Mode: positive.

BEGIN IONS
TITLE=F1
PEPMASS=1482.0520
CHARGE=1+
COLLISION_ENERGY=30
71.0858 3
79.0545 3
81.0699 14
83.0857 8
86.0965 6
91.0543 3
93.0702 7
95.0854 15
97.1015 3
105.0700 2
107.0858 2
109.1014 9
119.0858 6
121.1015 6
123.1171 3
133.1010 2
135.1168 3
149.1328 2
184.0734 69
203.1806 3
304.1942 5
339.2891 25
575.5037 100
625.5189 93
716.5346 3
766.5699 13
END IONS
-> Fragments with one fitting formula: 121.1015 C9H13+, 119.0858 C9H11+, 109.1014 C8H13+, 95.0854 C7H11+, 93.0702 C7H9+, 86.0965 C5H12N+, 83.0857 C6H11+, 81.0699 C6H9+. It comes off at 5.1 min.

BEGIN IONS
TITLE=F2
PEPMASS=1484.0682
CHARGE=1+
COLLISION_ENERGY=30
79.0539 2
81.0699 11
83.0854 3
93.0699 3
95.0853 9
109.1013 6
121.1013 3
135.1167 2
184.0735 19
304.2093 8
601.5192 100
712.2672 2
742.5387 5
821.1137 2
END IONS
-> Fragments with one fitting formula: 109.1013 C8H13+, 95.0853 C7H11+, 81.0699 C6H9+. It comes off at 5.1 min.

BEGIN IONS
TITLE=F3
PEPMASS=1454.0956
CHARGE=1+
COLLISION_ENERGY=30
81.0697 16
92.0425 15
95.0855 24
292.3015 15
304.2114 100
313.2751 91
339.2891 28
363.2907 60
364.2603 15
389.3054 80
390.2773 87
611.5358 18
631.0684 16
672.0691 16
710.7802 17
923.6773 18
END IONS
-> Fragments with one fitting formula: 95.0855 C7H11+, 81.0697 C6H9+. It comes off at 5.8 min.

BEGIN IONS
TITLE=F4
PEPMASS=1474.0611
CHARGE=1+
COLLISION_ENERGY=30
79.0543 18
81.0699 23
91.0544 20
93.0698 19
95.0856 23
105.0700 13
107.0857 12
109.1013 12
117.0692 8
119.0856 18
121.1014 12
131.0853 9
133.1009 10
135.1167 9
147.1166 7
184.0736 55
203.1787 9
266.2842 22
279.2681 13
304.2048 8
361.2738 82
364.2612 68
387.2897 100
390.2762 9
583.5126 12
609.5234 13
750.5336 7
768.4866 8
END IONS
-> Fragments with one fitting formula: 147.1166 C11H15+, 135.1167 C10H15+, 133.1009 C10H13+, 131.0853 C10H11+, 121.1014 C9H13+, 119.0856 C9H11+, 117.0692 C9H9+, 109.1013 C8H13+, 107.0857 C8H11+, 105.0700 C8H9+, 95.0856 C7H11+, 93.0698 C7H9+, 91.0544 C7H7+, 81.0699 C6H9+, 79.0543 C6H7+. It comes off at 5.3 min.

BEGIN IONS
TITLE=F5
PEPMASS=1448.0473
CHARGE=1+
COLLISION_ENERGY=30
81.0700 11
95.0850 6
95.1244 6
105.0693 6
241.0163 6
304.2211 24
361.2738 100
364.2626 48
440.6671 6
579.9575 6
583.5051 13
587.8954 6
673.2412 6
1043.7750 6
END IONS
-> Fragments with one fitting formula: 105.0693 C8H9+, 95.0850 C7H11+, 81.0700 C6H9+. It comes off at 5.3 min.

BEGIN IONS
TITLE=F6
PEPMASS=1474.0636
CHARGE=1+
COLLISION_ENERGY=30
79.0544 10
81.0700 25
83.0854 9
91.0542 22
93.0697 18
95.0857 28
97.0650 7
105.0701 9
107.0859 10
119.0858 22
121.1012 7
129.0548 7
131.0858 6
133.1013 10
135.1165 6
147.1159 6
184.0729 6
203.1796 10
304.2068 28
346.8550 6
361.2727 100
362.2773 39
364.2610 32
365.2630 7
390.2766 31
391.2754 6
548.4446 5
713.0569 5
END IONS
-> Fragments with one fitting formula: 135.1165 C10H15+, 133.1013 C10H13+, 131.0858 C10H11+, 129.0548 C6H9O3+, 121.1012 C9H13+, 119.0858 C9H11+, 107.0859 C8H11+, 105.0701 C8H9+, 97.0650 C6H9O+, 95.0857 C7H11+, 93.0697 C7H9+, 91.0542 C7H7+, 83.0854 C6H11+, 81.0700 C6H9+, 79.0544 C6H7+. It comes off at 5.3 min.

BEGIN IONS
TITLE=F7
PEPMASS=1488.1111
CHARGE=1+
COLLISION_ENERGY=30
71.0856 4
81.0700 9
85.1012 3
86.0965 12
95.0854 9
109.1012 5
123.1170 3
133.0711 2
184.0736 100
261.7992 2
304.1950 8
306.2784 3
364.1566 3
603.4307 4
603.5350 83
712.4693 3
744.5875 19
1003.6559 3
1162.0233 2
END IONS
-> Fragments with one fitting formula: 95.0854 C7H11+, 86.0965 C5H12N+, 81.0700 C6H9+. It comes off at 5.7 min.

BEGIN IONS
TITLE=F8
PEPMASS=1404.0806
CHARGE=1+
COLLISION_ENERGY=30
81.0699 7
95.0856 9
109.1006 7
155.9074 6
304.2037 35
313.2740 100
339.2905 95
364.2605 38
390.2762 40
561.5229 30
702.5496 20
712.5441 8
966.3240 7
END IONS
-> Fragments with one fitting formula: 109.1006 C8H13+, 95.0856 C7H11+, 81.0699 C6H9+. It comes off at 5.8 min.

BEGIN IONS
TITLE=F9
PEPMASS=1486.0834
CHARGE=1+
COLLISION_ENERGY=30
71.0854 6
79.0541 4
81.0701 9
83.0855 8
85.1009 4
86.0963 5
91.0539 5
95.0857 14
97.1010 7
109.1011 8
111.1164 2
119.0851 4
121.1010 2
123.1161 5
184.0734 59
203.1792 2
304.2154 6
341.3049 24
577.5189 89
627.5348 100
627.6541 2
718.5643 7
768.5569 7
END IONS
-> Fragments with one fitting formula: 109.1011 C8H13+, 97.1010 C7H13+, 95.0857 C7H11+, 91.0539 C7H7+, 83.0855 C6H11+, 81.0701 C6H9+, 71.0854 C5H11+. It comes off at 5.6 min.

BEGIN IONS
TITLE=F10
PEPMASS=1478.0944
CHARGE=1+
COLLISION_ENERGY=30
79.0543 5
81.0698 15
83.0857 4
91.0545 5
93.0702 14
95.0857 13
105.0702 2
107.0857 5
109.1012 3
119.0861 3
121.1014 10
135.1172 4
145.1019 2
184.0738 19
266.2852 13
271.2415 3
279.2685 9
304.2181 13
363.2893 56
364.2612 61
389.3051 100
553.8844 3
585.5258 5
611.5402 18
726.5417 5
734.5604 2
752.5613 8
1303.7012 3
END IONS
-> Fragments with one fitting formula: 121.1014 C9H13+, 107.0857 C8H11+, 95.0857 C7H11+, 93.0702 C7H9+, 91.0545 C7H7+, 81.0698 C6H9+. It comes off at 5.7 min.

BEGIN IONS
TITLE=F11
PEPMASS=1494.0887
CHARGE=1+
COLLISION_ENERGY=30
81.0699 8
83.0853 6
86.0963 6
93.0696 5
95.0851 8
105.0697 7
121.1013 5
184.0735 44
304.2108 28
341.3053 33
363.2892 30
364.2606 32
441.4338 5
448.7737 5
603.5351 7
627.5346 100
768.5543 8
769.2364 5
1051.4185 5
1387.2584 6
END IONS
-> Fragments with one fitting formula: 121.1013 C9H13+, 105.0697 C8H9+, 95.0851 C7H11+, 93.0696 C7H9+, 86.0963 C5H12N+, 83.0853 C6H11+, 81.0699 C6H9+. It comes off at 5.6 min.

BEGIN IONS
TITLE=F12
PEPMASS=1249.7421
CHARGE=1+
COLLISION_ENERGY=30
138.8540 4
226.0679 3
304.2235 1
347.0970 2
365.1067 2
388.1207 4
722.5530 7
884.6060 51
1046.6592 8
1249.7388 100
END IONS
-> Tentatively CCCCCCCCCCCCCC=CC(O)C(COC1OC(CO)C(OC2OC(CO)C(OC3OC(CO)C(O)C(O)C3NC(C)=O)C(OC3OC(CO)C(O)C(O)C3O)C2O)C(O)C1O)NC(=O)CCCCCCCCCCCCCCC or a related isomer (C60H110N2O23, [M+Na]+). (p = 0.52). It comes off at 4.4 min.
Fragment ions: 1249.7388 C60H110N2NaO23+ (precursor); 1046.6592 C52H97NNaO18+; 388.1207 C14H23NNaO10+; 347.0970 C14H19O10+; 226.0679 C8H13NNaO5+

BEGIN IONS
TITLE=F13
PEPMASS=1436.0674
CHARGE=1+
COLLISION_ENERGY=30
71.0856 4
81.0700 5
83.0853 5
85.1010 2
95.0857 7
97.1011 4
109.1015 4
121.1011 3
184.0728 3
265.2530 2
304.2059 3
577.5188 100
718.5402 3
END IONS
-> Fragments with one fitting formula: 95.0857 C7H11+, 81.0700 C6H9+. It comes off at 5.5 min.

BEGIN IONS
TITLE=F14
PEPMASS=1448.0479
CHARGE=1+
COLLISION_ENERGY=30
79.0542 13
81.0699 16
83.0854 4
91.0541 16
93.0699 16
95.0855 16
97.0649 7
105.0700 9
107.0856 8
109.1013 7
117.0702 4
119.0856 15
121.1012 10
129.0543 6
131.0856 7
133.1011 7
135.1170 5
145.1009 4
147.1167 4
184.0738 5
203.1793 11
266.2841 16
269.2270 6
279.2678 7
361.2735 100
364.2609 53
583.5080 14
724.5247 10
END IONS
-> Fragments with one fitting formula: 135.1170 C10H15+, 133.1011 C10H13+, 131.0856 C10H11+, 121.1012 C9H13+, 119.0856 C9H11+, 109.1013 C8H13+, 107.0856 C8H11+, 105.0700 C8H9+, 97.0649 C6H9O+, 95.0855 C7H11+, 93.0699 C7H9+, 91.0541 C7H7+, 81.0699 C6H9+, 79.0542 C6H7+. It comes off at 5.2 min.

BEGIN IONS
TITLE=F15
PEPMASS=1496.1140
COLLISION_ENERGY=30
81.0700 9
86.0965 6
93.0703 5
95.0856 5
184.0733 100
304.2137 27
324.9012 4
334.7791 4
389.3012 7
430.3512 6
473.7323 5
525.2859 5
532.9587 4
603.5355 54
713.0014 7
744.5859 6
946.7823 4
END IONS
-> Fragments with one fitting formula: 95.0856 C7H11+, 93.0703 C7H9+, 86.0965 C5H12N+, 81.0700 C6H9+. It comes off at 5.8 min.

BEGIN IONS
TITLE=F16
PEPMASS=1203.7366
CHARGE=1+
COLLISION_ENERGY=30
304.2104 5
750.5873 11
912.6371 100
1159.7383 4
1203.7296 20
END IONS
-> Likely formula C59H108N2O21 ([M+Na]+, ion C59H108N2NaO21+). (p = 0.71). It comes off at 4.5 min.
Fragment ions: 1203.7296 C59H108N2NaO21+ (precursor); 304.2104 C15H30NO5+

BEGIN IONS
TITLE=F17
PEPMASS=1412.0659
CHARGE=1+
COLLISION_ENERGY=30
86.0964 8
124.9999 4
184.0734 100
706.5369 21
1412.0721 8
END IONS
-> Tentative composition C76H153N2O16P2+. (p = 0.51). It comes off at 4.7 min.
Fragment ions: 1412.0721 C76H153N2O16P2+ (precursor); 184.0734 C5H15NO4P+; 86.0964 C5H12N+

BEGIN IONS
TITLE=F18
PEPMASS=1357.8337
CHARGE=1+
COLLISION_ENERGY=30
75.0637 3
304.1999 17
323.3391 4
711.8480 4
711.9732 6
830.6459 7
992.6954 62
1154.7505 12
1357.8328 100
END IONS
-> Tentative composition C68H122N2NaO23+. (p = 0.62). It comes off at 5.7 min.
Fragment ions: 1357.8328 C68H122N2NaO23+ (precursor); 1154.7505 C60H109NNaO18+

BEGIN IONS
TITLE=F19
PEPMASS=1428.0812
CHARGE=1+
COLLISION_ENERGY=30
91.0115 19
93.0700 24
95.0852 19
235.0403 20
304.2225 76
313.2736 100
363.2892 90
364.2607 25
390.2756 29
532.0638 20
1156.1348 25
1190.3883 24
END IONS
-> Fragments with one fitting formula: 95.0852 C7H11+, 93.0700 C7H9+. It comes off at 5.8 min.

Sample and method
Sample origin: Homo sapiens
Acquired on: Thermo Q Exactive HF hybrid Orbitrap
Study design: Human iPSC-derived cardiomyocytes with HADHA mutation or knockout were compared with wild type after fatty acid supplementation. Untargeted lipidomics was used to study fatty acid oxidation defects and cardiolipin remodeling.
Method: reversed phase C18, positive mode
Mass range: highmz
Genotype: HADHA knockout
Material: iPSC-derived cardiomyocytes
Treatment: fatty acid supplementation
Time: 6 days
Dataset: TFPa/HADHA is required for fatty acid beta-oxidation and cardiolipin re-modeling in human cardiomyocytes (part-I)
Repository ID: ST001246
